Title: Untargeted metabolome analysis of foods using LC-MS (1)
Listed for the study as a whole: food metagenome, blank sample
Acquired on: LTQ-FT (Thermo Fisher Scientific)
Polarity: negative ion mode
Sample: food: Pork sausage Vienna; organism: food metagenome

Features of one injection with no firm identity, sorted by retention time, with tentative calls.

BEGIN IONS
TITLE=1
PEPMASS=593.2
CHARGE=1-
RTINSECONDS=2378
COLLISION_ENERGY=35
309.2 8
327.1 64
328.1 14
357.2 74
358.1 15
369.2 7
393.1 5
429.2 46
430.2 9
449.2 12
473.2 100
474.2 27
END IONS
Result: Ion formula C27H29O15-; adduct and structure open. This scan alone may not settle the call.

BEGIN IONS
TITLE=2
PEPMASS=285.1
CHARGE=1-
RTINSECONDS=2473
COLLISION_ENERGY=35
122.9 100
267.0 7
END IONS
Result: Best ion formula, uncertain: C13H17O7-.

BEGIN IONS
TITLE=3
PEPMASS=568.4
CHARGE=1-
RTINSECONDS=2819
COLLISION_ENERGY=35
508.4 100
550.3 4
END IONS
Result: Best ion formula, uncertain: C27H55NO9P-.
